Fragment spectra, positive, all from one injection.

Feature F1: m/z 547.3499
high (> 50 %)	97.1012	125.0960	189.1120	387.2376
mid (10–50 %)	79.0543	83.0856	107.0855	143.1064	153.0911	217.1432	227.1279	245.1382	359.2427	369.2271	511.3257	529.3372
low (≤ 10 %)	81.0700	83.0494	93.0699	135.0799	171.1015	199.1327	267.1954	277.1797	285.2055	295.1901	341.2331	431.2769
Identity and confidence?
C28H51O10+; most likely C28H50O10 as [M+H]+. No structure assigned. RT 5.0 min.
Peak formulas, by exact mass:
529.3372 C28H49O9+
511.3257 C28H47O8+
387.2376 C20H35O7+
369.2271 C20H33O6+
359.2427 C19H35O6+
267.1954 C16H27O3+
245.1382 C12H21O5+
227.1279 C12H19O4+
217.1432 C11H21O4+
199.1327 C11H19O3+
189.1120 C9H17O4+
171.1015 C9H15O3+
153.0911 C9H13O2+
143.1064 C8H15O2+
135.0799 C9H11O+
125.0960 C8H13O+
107.0855 C8H11+
97.1012 C7H13+
83.0856 C6H11+
83.0494 C5H7O+
81.0700 C6H9+
79.0543 C6H7+

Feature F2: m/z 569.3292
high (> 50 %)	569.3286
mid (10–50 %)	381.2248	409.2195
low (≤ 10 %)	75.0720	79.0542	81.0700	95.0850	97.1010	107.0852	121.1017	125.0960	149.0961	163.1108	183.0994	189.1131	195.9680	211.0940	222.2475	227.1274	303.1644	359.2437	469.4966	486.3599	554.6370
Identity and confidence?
Ion formula probably C28H50NaO10+. RT 5.0 min.
Peak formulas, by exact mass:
569.3286 C28H50NaO10+ (precursor)
409.2195 C20H34NaO7+
381.2248 C19H34NaO6+
359.2437 C19H35O6+
227.1274 C12H19O4+
211.0940 C9H16NaO4+
183.0994 C8H16NaO3+
163.1108 C11H15O+
149.0961 C10H13O+
125.0960 C8H13O+
121.1017 C9H13+
107.0852 C8H11+
97.1010 C7H13+
95.0850 C7H11+
81.0700 C6H9+
79.0542 C6H7+

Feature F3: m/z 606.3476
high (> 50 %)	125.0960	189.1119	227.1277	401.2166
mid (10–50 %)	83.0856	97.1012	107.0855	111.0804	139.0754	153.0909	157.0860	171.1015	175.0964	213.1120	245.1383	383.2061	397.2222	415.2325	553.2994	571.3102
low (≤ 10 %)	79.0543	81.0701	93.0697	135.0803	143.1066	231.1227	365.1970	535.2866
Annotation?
Ion formula probably C29H52NO12+. RT 5.0 min.
Peak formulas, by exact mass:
571.3102 C29H47O11+
553.2994 C29H45O10+
415.2325 C21H35O8+
401.2166 C20H33O8+
397.2222 C21H33O7+
383.2061 C20H31O7+
245.1383 C12H21O5+
231.1227 C11H19O5+
227.1277 C12H19O4+
213.1120 C11H17O4+
189.1119 C9H17O4+
175.0964 C8H15O4+
171.1015 C9H15O3+
157.0860 C8H13O3+
153.0909 C9H13O2+
143.1066 C8H15O2+
139.0754 C8H11O2+
135.0803 C9H11O+
125.0960 C8H13O+
111.0804 C7H11O+
107.0855 C8H11+
97.1012 C7H13+
93.0697 C7H9+
83.0856 C6H11+
81.0701 C6H9+
79.0543 C6H7+

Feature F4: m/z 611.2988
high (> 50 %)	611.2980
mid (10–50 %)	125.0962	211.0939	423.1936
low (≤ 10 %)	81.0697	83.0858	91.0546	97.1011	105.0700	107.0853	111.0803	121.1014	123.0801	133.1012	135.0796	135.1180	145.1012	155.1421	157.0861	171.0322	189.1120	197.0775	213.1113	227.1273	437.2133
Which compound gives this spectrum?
Fragments with one fitting formula: 157.0861 C8H13O3+, 145.1012 C11H13+, 133.1012 C10H13+, 125.0962 C8H13O+, 121.1014 C9H13+, 111.0803 C7H11O+, 107.0853 C8H11+, 105.0700 C8H9+, 97.1011 C7H13+, 91.0546 C7H7+, 83.0858 C6H11+, 81.0697 C6H9+. Possible markers: 91.0546 (benzyl or tropylium). RT 5.1 min.

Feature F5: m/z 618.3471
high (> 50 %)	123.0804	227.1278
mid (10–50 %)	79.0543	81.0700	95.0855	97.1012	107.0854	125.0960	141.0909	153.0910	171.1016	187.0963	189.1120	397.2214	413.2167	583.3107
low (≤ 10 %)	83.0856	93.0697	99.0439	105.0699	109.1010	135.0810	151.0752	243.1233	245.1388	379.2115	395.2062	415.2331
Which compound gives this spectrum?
Neutral losses: H2O + NH3 to 583.3107. Fragments with one fitting formula: 171.1016 C9H15O3+, 141.0909 C8H13O2+, 135.0810 C9H11O+, 125.0960 C8H13O+, 123.0804 C8H11O+, 109.1010 C8H13+, 107.0854 C8H11+, 105.0699 C8H9+, 99.0439 C5H7O2+, 97.1012 C7H13+, 95.0855 C7H11+, 93.0697 C7H9+, 83.0856 C6H11+, 81.0700 C6H9+, 79.0543 C6H7+. Formula candidates: C30H52NO12+ 0.27. RT 5.1 min.

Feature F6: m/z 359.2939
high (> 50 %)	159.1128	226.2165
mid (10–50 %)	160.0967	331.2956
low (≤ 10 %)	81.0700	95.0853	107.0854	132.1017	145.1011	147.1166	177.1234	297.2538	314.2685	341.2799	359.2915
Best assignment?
Fragments with one fitting formula: 159.1128 C7H15N2O2+. RT 5.1 min.

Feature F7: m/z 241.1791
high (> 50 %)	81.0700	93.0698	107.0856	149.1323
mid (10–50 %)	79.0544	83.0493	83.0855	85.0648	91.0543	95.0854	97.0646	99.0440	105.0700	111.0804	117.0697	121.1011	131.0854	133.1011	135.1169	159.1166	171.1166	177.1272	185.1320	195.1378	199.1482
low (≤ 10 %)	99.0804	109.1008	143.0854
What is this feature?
Tentatively the lipid FA 12:2;O ethyl ester (C14H24O3, [M+H]+). RT 5.1 min.
Peak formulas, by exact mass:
195.1378 C12H19O2+
177.1272 C12H17O+
171.1166 C13H15+
159.1166 C12H15+
149.1323 C11H17+
143.0854 C11H11+
135.1169 C10H15+
131.0854 C10H11+
121.1011 C9H13+
117.0697 C9H9+
111.0804 C7H11O+
109.1008 C8H13+
107.0856 C8H11+
105.0700 C8H9+
99.0804 C6H11O+
99.0440 C5H7O2+
97.0646 C6H9O+
95.0854 C7H11+
93.0698 C7H9+
91.0543 C7H7+
85.0648 C5H9O+
83.0855 C6H11+
83.0493 C5H7O+
81.0700 C6H9+
79.0544 C6H7+

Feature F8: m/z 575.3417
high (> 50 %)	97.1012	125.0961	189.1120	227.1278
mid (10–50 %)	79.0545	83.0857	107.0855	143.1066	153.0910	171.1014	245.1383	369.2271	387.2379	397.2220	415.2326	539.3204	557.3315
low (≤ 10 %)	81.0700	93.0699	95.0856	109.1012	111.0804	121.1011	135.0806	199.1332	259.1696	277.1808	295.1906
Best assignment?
Ion formula probably C29H51O11+. RT 5.1 min.
Peak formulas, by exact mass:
557.3315 C29H49O10+
539.3204 C29H47O9+
415.2326 C21H35O8+
397.2220 C21H33O7+
387.2379 C20H35O7+
369.2271 C20H33O6+
245.1383 C12H21O5+
227.1278 C12H19O4+
189.1120 C9H17O4+
171.1014 C9H15O3+
153.0910 C9H13O2+
143.1066 C8H15O2+
135.0806 C9H11O+
125.0961 C8H13O+
111.0804 C7H11O+
109.1012 C8H13+
107.0855 C8H11+
97.1012 C7H13+
93.0699 C7H9+
83.0857 C6H11+
81.0700 C6H9+
79.0545 C6H7+

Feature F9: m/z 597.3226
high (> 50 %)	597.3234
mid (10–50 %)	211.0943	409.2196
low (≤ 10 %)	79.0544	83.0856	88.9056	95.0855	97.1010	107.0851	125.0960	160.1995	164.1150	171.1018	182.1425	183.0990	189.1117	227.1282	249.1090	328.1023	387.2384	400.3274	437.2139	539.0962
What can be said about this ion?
Ion formula probably C29H50NaO11+. RT 5.1 min.
Peak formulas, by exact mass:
597.3234 C29H50NaO11+ (precursor)
437.2139 C21H34NaO8+
409.2196 C20H34NaO7+
387.2384 C20H35O7+
249.1090 C12H18NaO4+
227.1282 C12H19O4+
211.0943 C9H16NaO4+
189.1117 C9H17O4+
183.0990 C8H16NaO3+
171.1018 C9H15O3+
125.0960 C8H13O+
107.0851 C8H11+
97.1010 C7H13+
95.0855 C7H11+
83.0856 C6H11+
79.0544 C6H7+

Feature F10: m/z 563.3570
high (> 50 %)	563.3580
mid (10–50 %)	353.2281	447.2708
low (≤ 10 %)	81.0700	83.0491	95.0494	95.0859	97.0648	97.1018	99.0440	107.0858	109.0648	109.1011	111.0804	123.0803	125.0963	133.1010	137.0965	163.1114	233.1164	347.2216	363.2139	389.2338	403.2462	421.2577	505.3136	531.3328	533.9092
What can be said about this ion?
C30H52NaO8+; most likely C30H52O8 as [M+Na]+. No structure assigned. This scan alone may not settle the call. RT 5.1 min.
Peak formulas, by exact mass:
563.3580 C30H52NaO8+ (precursor)
447.2708 C24H40NaO6+
403.2462 C22H36NaO5+
363.2139 C19H32NaO5+
347.2216 C21H31O4+
233.1164 C14H17O3+
163.1114 C11H15O+
137.0965 C9H13O+
133.1010 C10H13+
125.0963 C8H13O+
123.0803 C8H11O+
111.0804 C7H11O+
109.1011 C8H13+
109.0648 C7H9O+
107.0858 C8H11+
99.0440 C5H7O2+
97.1018 C7H13+
97.0648 C6H9O+
95.0859 C7H11+
95.0494 C6H7O+
83.0491 C5H7O+
81.0700 C6H9+

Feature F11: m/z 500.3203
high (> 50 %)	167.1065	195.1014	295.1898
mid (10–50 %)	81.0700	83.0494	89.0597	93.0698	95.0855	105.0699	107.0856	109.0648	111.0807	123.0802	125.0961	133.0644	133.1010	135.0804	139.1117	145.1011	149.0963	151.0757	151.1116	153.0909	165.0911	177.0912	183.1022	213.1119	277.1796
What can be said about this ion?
C26H46NO8+; most likely C26H42O8 as [M+NH4]+. No structure assigned. This scan alone may not settle the call. RT 5.2 min.
Peak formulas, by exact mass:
295.1898 C17H27O4+
277.1796 C17H25O3+
213.1119 C11H17O4+
195.1014 C11H15O3+
183.1022 C10H15O3+
177.0912 C11H13O2+
167.1065 C10H15O2+
165.0911 C10H13O2+
153.0909 C9H13O2+
151.1116 C10H15O+
151.0757 C9H11O2+
149.0963 C10H13O+
145.1011 C11H13+
139.1117 C9H15O+
135.0804 C9H11O+
133.1010 C10H13+
133.0644 C9H9O+
125.0961 C8H13O+
123.0802 C8H11O+
111.0807 C7H11O+
109.0648 C7H9O+
107.0856 C8H11+
105.0699 C8H9+
95.0855 C7H11+
93.0698 C7H9+
89.0597 C4H9O2+
83.0494 C5H7O+
81.0700 C6H9+

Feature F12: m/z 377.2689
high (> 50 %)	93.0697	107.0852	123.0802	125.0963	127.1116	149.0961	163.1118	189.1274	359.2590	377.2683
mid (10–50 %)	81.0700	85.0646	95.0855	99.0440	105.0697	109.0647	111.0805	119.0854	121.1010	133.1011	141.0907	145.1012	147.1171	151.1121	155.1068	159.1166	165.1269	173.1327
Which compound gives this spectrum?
Ion formula probably C23H37O4+. This scan alone may not settle the call. RT 5.2 min.
Peak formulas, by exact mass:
377.2683 C23H37O4+ (precursor)
359.2590 C23H35O3+
189.1274 C13H17O+
173.1327 C13H17+
165.1269 C11H17O+
163.1118 C11H15O+
159.1166 C12H15+
155.1068 C9H15O2+
151.1121 C10H15O+
149.0961 C10H13O+
147.1171 C11H15+
145.1012 C11H13+
141.0907 C8H13O2+
133.1011 C10H13+
127.1116 C8H15O+
125.0963 C8H13O+
123.0802 C8H11O+
121.1010 C9H13+
119.0854 C9H11+
111.0805 C7H11O+
109.0647 C7H9O+
107.0852 C8H11+
105.0697 C8H9+
99.0440 C5H7O2+
95.0855 C7H11+
93.0697 C7H9+
85.0646 C5H9O+
81.0700 C6H9+

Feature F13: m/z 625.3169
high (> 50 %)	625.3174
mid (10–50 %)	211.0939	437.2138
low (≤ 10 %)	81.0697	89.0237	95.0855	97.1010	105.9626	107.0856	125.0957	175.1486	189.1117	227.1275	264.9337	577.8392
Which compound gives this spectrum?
Ion formula probably C30H50NaO12+. RT 5.2 min.
Peak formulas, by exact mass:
625.3174 C30H50NaO12+ (precursor)
437.2138 C21H34NaO8+
227.1275 C12H19O4+
211.0939 C9H16NaO4+
189.1117 C9H17O4+
175.1486 C13H19+
125.0957 C8H13O+
107.0856 C8H11+
97.1010 C7H13+
95.0855 C7H11+
89.0237 C3H5O3+
81.0697 C6H9+

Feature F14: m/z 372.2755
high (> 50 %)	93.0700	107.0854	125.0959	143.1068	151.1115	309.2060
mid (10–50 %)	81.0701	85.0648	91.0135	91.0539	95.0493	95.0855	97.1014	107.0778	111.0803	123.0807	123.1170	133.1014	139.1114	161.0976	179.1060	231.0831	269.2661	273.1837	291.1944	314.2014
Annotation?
Ion formula probably C20H38NO5+. This scan alone may not settle the call. RT 5.2 min.
Peak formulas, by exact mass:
309.2060 C18H29O4+
291.1944 C18H27O3+
273.1837 C18H25O2+
179.1060 C11H15O2+
151.1115 C10H15O+
143.1068 C8H15O2+
139.1114 C9H15O+
133.1014 C10H13+
125.0959 C8H13O+
123.1170 C9H15+
123.0807 C8H11O+
111.0803 C7H11O+
107.0854 C8H11+
97.1014 C7H13+
95.0855 C7H11+
95.0493 C6H7O+
93.0700 C7H9+
91.0539 C7H7+
85.0648 C5H9O+
81.0701 C6H9+

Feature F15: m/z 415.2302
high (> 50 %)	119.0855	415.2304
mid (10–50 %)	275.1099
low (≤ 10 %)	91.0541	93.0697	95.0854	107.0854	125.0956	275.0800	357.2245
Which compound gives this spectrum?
Tentatively CCCCCCCCC(=O)OCCOCCOCCOCCOCC(=O)O (C19H36O8, [M+Na]+). RT 5.3 min.
Peak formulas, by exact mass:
415.2304 C19H36NaO8+ (precursor)
357.2245 C17H34NaO6+
275.1099 C10H20NaO7+
119.0855 C9H11+
91.0541 C7H7+
Possible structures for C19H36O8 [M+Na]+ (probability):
61% CCCCCCCCC(=O)OCCOCCOCCOCCOCC(=O)O
39% not listed

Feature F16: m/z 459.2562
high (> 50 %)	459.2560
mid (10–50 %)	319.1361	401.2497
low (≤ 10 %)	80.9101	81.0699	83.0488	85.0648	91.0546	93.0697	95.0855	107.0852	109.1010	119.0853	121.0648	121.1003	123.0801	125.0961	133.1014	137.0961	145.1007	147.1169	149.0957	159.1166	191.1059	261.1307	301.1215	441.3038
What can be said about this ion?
Likely CCCCCCCCC(=O)OCCOCCOCCOCCOCCOCC(=O)O (C21H40O9, [M+Na]+). RT 5.3 min.
Peak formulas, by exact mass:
459.2560 C21H40NaO9+ (precursor)
401.2497 C19H38NaO7+
319.1361 C12H24NaO8+
261.1307 C10H22NaO6+
191.1059 C12H15O2+
159.1166 C12H15+
149.0957 C10H13O+
145.1007 C11H13+
137.0961 C9H13O+
125.0961 C8H13O+
123.0801 C8H11O+
121.0648 C8H9O+
119.0853 C9H11+
109.1010 C8H13+
107.0852 C8H11+
95.0855 C7H11+
91.0546 C7H7+
85.0648 C5H9O+
83.0488 C5H7O+
81.0699 C6H9+
Possible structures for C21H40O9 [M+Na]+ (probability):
72% CCCCCCCCC(=O)OCCOCCOCCOCCOCCOCC(=O)O
28% not listed

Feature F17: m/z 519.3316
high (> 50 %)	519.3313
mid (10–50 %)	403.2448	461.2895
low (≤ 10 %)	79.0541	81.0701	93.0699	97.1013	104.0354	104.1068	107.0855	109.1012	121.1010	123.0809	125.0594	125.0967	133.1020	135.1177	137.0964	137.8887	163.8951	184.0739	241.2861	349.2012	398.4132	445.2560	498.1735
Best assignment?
Ion formula probably C28H48NaO7+. This scan alone may not settle the call. RT 5.3 min.
Peak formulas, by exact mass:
519.3313 C28H48NaO7+ (precursor)
445.2560 C24H38NaO6+
403.2448 C22H36NaO5+
349.2012 C20H29O5+
184.0739 C9H12O4+•
137.0964 C9H13O+
135.1177 C10H15+
133.1020 C10H13+
125.0967 C8H13O+
125.0594 C7H9O2+
123.0809 C8H11O+
121.1010 C9H13+
109.1012 C8H13+
107.0855 C8H11+
97.1013 C7H13+
93.0699 C7H9+
81.0701 C6H9+
79.0541 C6H7+

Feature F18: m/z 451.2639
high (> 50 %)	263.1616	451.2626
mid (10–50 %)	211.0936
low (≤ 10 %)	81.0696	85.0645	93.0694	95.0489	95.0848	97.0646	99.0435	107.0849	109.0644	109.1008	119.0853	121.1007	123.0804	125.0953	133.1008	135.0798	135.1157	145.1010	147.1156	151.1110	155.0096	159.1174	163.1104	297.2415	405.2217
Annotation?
Fragments with one fitting formula: 121.1007 C9H13+, 109.1008 C8H13+, 107.0849 C8H11+, 95.0848 C7H11+, 93.0694 C7H9+, 81.0696 C6H9+. RT 5.4 min.

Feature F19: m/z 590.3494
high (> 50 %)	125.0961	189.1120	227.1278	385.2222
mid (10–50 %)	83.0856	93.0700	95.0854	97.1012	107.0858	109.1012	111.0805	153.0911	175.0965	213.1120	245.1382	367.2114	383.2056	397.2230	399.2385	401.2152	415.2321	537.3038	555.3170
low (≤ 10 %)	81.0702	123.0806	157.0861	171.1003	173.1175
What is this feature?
Fragments with one fitting formula: 173.1175 C9H17O3+, 157.0861 C8H13O3+, 125.0961 C8H13O+, 123.0806 C8H11O+, 111.0805 C7H11O+, 109.1012 C8H13+, 107.0858 C8H11+, 97.1012 C7H13+, 95.0854 C7H11+, 93.0700 C7H9+, 83.0856 C6H11+, 81.0702 C6H9+. RT 5.4 min.

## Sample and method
Study organism: Homo sapiens
Acquired on: Q Exactive
Study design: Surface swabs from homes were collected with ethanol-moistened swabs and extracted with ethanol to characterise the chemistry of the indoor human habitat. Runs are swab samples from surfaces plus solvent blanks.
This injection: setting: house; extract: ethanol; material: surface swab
Study: Homechem LCMS data
